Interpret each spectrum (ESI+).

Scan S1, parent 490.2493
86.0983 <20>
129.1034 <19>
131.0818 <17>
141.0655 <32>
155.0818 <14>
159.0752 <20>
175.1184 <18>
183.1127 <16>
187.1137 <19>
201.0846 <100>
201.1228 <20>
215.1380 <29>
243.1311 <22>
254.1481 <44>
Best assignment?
C20H36N5O9+; most likely C20H35N5O9 as [M+H]+. No structure assigned. Retention time: 167 s.
Structure candidates for C20H35N5O9 [M+H]+, most likely first: 11% CC(C)CC(NC(=O)C(CO)NC(=O)C(C)N)C(=O)NC(CCC(=O)O)C(=O)NC(C)C(=O)O (in silico); 3% CCC(C)C(NC(=O)C(N)CO)C(=O)NC(CCC(=O)O)C(=O)NC(C)C(=O)NC(C)C(=O)O (in silico); 86% other
Peak assignments: 254.1481 = C12H20N3O3+; 243.1311 = C6H19N4O6+; 215.1380 = C10H19N2O3+; 201.1228 = C9H17N2O3+; 201.0846 = C6H11N5O3+•; 183.1127 = C9H15N2O2+; 175.1184 = C6H15N4O2+; 159.0752 = C6H11N2O3+; 155.0818 = C7H11N2O2+; 141.0655 = C6H9N2O2+; 131.0818 = C5H11N2O2+

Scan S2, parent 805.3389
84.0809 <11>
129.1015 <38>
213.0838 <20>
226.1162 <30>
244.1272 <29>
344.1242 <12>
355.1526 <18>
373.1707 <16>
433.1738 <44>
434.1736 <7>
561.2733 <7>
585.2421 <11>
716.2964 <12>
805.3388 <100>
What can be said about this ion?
Ion formula probably C32H53N8O14S+. Retention time: 169 s.
Peak assignments: 805.3388 = precursor; 129.1015 = C6H13N2O+; 84.0809 = C5H10N+

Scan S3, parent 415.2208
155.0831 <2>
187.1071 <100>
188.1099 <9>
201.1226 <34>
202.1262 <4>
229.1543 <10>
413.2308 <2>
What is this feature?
C18H31N4O7+; most likely C18H30N4O7 as [M+H]+. No structure assigned. Class: Polypeptides. This scan alone may not settle the call. Retention time: 165 s.
Structure candidates for C18H30N4O7 [M+H]+, most likely first: 7% CCC(C)C(NC(=O)C(N)CC(=O)O)C(=O)N1CCCC1C(=O)NC(C)C(=O)O (in silico); 3% CC(C)CC(NC(=O)C(N)CC(=O)O)C(=O)N1CCCC1C(=O)NC(C)C(=O)O (in silico); 90% other
Peak assignments: 229.1543 = C11H21N2O3+ (loss of C7H10N2O4); 201.1226 = C9H17N2O3+; 187.1071 = C8H15N2O3+

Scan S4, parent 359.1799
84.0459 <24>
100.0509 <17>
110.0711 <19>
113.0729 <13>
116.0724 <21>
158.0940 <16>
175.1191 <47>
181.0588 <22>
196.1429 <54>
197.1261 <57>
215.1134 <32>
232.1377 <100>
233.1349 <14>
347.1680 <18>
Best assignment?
Precursor loses C6H10O5 to 197.1261. Retention time: 129 s.

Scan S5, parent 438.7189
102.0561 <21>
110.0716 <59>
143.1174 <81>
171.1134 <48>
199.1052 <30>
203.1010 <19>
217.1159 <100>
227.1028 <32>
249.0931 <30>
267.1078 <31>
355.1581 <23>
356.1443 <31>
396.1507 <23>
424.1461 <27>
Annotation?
No confident match or formula. Retention time: 152 s.

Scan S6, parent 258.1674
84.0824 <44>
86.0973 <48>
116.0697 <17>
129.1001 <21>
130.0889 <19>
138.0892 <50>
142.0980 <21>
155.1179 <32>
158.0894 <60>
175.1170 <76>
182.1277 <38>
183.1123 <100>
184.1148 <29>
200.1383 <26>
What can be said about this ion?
Ion formula probably C13H24NO4+. This spectrum alone may not be enough to confirm it. Much of the strong signal is not assigned to this ion. Retention time: 153 s.

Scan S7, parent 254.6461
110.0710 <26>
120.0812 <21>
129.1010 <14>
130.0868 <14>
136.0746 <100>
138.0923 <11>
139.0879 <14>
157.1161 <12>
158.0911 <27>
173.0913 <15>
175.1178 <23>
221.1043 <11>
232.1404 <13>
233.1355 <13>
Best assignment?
Unassigned. Retention time: 155 s.

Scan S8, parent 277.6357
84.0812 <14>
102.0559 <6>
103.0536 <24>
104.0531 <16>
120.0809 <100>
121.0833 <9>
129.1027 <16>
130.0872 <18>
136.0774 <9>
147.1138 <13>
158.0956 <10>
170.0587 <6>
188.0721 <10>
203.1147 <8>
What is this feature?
No confident match or formula. Retention time: 157 s.

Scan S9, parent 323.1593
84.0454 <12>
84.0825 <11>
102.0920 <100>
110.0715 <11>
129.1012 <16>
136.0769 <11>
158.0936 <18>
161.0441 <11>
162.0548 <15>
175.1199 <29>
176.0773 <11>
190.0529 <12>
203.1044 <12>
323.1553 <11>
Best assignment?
Small ions: 102.0920 C5H12NO+, 84.0454 C4H6NO+. Retention time: 142 s.

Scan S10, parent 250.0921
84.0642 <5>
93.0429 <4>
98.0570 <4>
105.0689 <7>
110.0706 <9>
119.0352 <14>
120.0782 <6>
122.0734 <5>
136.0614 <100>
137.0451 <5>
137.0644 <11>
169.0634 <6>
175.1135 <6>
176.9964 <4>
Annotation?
Ion formula probably C10H12N5O3+. This scan alone may not settle the call. Retention time: 73 s.
Structure candidates for C10H11N5O3 [M+H]+, most likely first: 7% Nc1ncnc2c1ncn2C1OC(CO)C=C1O; 4% Nc1ncnc2c1ncn2C1C=C(O)C(CO)O1 (in silico); 89% other
Peak assignments: 137.0451 = C5H5N4O+ (loss of C5H7NO2); 136.0614 = C5H6N5+ (loss of C5H6O3); 119.0352 = C5H3N4+ (loss of C5H9NO3); 110.0706 = C5H8N3+ (loss of C5H4N2O3)

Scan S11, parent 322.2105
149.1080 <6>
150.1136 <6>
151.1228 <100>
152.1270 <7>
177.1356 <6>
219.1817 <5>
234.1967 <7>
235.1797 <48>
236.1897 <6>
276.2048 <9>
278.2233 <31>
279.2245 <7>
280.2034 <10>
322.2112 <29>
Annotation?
C17H28N3O3+; most likely C17H27N3O3 as [M+H]+. No structure assigned. This scan alone may not settle the call. Retention time: 172 s.
Peak assignments: 322.2112 = precursor; 278.2233 = C16H28N3O+ (loss of CO2); 276.2048 = C16H26N3O+ (loss of CH2O2); 235.1797 = C14H23N2O+ (loss of C3H5NO2); 234.1967 = C14H24N3+ (loss of C3H4O3); 151.1228 = C9H15N2+ (loss of C8H13NO3); 149.1080 = C9H13N2+ (loss of C8H15NO3)

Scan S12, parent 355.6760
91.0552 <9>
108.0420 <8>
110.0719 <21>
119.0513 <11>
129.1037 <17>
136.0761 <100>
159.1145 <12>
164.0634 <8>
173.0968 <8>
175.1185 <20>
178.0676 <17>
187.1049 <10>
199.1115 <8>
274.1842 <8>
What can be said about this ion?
Small ions: 136.0761 C8H10NO+, 91.0552 C7H7+. Possible markers: 136.0761 (tyrosine immonium). Retention time: 149 s.

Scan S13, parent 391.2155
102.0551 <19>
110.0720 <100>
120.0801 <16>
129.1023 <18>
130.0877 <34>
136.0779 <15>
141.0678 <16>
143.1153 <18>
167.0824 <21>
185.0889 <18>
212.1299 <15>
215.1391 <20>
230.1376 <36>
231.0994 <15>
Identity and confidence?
Small ions: 102.0551 C4H8NO2+. Retention time: 158 s.

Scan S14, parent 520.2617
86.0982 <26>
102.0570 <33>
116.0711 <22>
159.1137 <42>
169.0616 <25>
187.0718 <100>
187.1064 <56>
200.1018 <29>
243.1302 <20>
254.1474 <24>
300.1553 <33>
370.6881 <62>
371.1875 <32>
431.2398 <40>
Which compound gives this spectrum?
Ion formula probably C21H38N5O10+. This scan alone may not settle the call. Retention time: 160 s.
Peak assignments: 431.2398 = C20H35N2O8+ (loss of CH3N3O2); 371.1875 = C15H31O10+ (loss of C6H7N5); 300.1553 = C13H22N3O5+; 243.1302 = C6H19N4O6+; 200.1018 = C8H14N3O3+; 187.1064 = C8H15N2O3+; 187.0718 = C7H11N2O4+; 169.0616 = C7H9N2O3+; 116.0711 = C5H10NO2+

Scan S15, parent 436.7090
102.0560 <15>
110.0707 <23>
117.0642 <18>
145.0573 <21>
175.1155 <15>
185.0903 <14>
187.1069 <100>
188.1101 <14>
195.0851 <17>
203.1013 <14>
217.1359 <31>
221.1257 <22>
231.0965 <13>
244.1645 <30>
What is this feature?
No confident match or formula. Retention time: 166 s.

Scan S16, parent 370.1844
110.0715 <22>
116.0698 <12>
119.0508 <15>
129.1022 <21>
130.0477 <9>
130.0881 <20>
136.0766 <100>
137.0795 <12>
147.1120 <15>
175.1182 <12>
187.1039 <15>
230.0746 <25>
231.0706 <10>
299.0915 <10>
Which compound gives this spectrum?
Small ions: 147.1120 C6H15N2O2+, 136.0766 C8H10NO+, 116.0698 C5H10NO2+. Possible markers: 136.0766 (tyrosine immonium). Retention time: 159 s.

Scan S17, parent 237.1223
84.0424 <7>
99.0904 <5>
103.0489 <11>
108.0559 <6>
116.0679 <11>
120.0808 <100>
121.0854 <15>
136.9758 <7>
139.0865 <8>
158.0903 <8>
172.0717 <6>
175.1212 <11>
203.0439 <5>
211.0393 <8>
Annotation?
C12H17N2O3+; most likely C12H16N2O3 as [M+H]+. No structure assigned. Class: Carboxylic acids and derivatives. Retention time: 96 s.
Peak assignments: 175.1212 = C11H15N2+ (loss of CH2O3); 139.0865 = C7H11N2O+ (loss of C5H6O2); 103.0489 = C3H7N2O2+ (loss of C9H10O); 99.0904 = C5H11N2+ (loss of C7H6O3)

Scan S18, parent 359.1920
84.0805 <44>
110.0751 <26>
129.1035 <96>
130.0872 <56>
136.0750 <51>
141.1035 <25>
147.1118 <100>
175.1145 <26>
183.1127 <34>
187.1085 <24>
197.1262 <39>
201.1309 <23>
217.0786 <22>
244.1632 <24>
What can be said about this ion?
Small ions: 147.1118 C6H15N2O2+, 130.0872 C6H12NO2+, 84.0805 C5H10N+. Possible markers: 84.0805 (lysine or pipecolate immonium). Retention time: 169 s.

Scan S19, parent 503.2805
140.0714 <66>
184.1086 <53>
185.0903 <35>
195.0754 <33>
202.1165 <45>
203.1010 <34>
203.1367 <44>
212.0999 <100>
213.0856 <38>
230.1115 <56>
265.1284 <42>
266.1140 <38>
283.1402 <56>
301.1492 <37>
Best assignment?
C21H39N6O8+; most likely C21H38N6O8 as [M+H]+. No structure assigned. Class: Carboxylic acids and derivatives. Retention time: 156 s.
Structure candidates for C21H38N6O8 [M+H]+, most likely first: 13% CC(C)CC(NC(=O)C(C)NC(=O)C(NC(=O)C(N)CCC(N)=O)C(C)O)C(=O)NC(C)C(=O)O (in silico); 87% other
Peak assignments: 301.1492 = C12H21N4O5+; 266.1140 = C12H16N3O4+; 213.0856 = C9H13N2O4+; 195.0754 = C9H11N2O3+; 184.1086 = C8H14N3O2+; 140.0714 = C7H10NO2+

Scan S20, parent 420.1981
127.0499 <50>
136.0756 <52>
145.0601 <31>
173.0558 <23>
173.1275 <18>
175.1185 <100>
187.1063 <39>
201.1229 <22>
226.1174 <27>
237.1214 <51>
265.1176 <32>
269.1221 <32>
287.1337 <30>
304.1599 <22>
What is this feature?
Small ions: 145.0601 C5H9N2O3+. Retention time: 163 s.

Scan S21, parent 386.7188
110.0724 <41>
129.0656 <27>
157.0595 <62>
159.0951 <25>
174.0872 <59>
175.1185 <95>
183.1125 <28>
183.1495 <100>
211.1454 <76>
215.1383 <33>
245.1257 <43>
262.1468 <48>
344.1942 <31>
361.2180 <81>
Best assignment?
Unknown. Retention time: 172 s.

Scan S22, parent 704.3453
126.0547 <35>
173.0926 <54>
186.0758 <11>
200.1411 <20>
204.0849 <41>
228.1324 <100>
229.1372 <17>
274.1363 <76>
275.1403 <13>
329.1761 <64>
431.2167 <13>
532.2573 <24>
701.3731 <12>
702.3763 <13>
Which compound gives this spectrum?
C29H50N7O13+; most likely C29H49N7O13 as [M+H]+. No structure assigned. Retention time: 159 s.
Peak assignments: 431.2167 = C23H31N2O6+; 274.1363 = C6H20N5O7+; 173.0926 = C7H13N2O3+; 126.0547 = C6H8NO2+

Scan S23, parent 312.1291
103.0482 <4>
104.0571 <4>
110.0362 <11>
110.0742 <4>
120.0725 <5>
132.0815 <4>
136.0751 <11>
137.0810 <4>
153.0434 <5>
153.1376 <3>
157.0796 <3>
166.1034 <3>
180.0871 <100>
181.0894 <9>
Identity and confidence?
Likely N2,N2-Dimethylguanosine, CN(C)c1nc2c(ncn2C2OC(CO)C(O)C2O)c(=O)[nH]1 (C12H17N5O5, [M+H]+). Class: Purine nucleosides. Retention time: 140 s.
Structure candidates for C12H17N5O5 [M+H]+, most likely first: 82% N2,N2-Dimethylguanosine, CN(C)c1nc2c(ncn2C2OC(CO)C(O)C2O)c(=O)[nH]1; 18% other
Peak assignments: 180.0871 = C7H10N5O+ (*n1cnc2c(=O)[nH]c(N(C)C)nc21); 136.0751 = C8H10NO+ (loss of C4H8N4O4); 110.0362 = C6H6O2+•

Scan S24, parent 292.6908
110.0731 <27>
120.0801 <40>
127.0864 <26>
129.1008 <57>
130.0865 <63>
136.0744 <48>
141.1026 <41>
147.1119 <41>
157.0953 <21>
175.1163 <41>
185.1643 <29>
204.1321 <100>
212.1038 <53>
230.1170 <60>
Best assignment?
Unknown. Retention time: 156 s.

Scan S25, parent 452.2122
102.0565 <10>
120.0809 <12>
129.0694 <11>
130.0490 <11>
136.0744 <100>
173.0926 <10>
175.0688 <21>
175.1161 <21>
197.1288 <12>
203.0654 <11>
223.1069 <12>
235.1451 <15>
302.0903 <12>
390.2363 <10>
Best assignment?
Small ions: 129.0694 C10H9+. Retention time: 168 s.

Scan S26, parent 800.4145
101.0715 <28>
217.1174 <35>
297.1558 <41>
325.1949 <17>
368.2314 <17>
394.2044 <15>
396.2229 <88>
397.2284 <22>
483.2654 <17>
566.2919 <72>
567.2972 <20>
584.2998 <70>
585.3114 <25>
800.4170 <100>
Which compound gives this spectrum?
Ion formula probably C34H58N9O13+. Retention time: 171 s.
Peak assignments: 800.4170 = precursor; 101.0715 = C4H9N2O+

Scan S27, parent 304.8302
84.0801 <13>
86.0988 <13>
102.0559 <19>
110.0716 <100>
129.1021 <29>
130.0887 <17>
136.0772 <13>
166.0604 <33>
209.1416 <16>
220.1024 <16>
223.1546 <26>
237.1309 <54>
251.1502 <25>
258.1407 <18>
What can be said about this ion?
Small ions: 102.0559 C4H8NO2+, 84.0801 C5H10N+. Retention time: 170 s.

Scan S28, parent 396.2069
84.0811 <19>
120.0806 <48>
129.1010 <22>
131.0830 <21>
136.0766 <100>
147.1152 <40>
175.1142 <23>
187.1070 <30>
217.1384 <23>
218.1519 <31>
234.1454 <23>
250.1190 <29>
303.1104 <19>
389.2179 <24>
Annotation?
Small ions: 136.0766 C8H10NO+, 84.0811 C5H10N+. Possible markers: 136.0766 (tyrosine immonium), 84.0811 (lysine or pipecolate immonium). Retention time: 166 s.

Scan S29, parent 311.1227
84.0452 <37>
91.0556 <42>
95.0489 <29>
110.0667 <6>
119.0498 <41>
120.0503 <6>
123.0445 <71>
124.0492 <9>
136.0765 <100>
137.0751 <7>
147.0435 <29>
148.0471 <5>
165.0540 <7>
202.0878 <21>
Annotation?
Likely Glutamyltyrosine, NC(CCC(=O)NC(Cc1ccc(O)cc1)C(=O)O)C(=O)O (C14H18N2O6, [M+H]+). Class: Carboxylic acids and derivatives. Retention time: 96 s.
Structure candidates for C14H18N2O6 [M+H]+, most likely first: 90% Glutamyltyrosine, NC(CCC(=O)NC(Cc1ccc(O)cc1)C(=O)O)C(=O)O; 10% other
Peak assignments: 165.0540 = C9H9O3+ (*C(Cc1ccc(O)cc1)C(=O)O); 147.0435 = C9H7O2+ (loss of C5H12N2O4); 136.0765 = C8H10NO+ tyrosine immonium; 123.0445 = C7H7O2+ (loss of C7H12N2O4); 119.0498 = C8H7O+ (loss of C6H12N2O5); 95.0489 = C6H7O+ (*c1ccc(O)cc1); 84.0452 = C4H6NO+

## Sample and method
Species: Mus musculus
Acquired on: maXis
Background: antibiotic treated (ampicillin, vancomycin, neomycin, metronidazole)
Method: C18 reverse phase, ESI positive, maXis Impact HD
Material: ileum
Treatment: gavage of Tyrosocholic acid
Health: healthy
Extract: methanol-water (7:3)
Title: Antibiotic Mice All Tissue
